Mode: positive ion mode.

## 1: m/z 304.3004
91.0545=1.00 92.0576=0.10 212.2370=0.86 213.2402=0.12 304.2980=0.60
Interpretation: Ranked ion formulas (unconfirmed): C21H38N+ (64% of fragment height). Under C21H38N+: assigned ions: 212.2370 C14H30N+, 91.0545 C7H7+. Eluted at 376 s.

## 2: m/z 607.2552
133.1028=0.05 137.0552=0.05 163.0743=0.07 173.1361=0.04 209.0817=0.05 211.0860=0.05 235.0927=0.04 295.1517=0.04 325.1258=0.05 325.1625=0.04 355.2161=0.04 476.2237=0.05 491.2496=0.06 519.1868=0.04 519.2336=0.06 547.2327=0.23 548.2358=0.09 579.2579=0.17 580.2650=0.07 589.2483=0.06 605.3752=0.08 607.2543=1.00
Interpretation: Best ion formula, uncertain: C35H35N4O6+. Eluted at 449 s.

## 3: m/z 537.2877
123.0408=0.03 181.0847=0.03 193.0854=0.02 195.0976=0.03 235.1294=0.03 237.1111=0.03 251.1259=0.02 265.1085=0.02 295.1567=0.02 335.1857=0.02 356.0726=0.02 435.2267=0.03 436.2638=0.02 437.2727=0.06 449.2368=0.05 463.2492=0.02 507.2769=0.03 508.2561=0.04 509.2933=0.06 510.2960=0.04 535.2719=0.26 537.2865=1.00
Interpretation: Precursor loses CO to 509.2933, CH2O to 507.2769. Eluted at 497 s.

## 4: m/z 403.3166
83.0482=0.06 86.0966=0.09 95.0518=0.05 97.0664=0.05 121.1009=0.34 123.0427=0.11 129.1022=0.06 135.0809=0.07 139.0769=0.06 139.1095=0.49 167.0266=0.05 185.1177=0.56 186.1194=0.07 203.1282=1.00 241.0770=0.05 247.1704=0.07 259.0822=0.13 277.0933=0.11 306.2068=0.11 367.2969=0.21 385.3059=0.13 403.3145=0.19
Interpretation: Best ion formula, uncertain: C21H43N2O5+. Eluted at 241 s.
Fragment ions: m/z 83.0482 C5H7O+; m/z 86.0966 C5H12N+; m/z 121.1009 C9H13+; m/z 129.1022 C6H13N2O+; m/z 135.0809 C9H11O+; m/z 185.1177 C10H17O3+; m/z 203.1282 C10H19O4+; m/z 367.2969 C21H39N2O3+ loss of 2 H2O; m/z 385.3059 C21H41N2O4+ loss of H2O; m/z 403.3145 C21H43N2O5+ precursor

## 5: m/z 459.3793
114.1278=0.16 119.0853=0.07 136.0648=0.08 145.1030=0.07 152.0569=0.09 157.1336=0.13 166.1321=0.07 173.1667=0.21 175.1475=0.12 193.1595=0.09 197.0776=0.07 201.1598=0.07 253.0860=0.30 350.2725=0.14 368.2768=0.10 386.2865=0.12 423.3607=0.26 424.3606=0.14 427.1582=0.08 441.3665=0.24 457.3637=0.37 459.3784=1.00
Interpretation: Small ions: 157.1336 C8H17N2O+, 119.0853 C9H11+, 114.1278 C7H16N+. Eluted at 267 s.

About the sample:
Sample origin: Ceratotherium simum simum
Instrument: maXis
Study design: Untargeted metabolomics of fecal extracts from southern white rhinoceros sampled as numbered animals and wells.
Material: feces
Method: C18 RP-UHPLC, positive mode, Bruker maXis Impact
Extract: methanol
Title: SD Zoo - TheWilds - Maxis
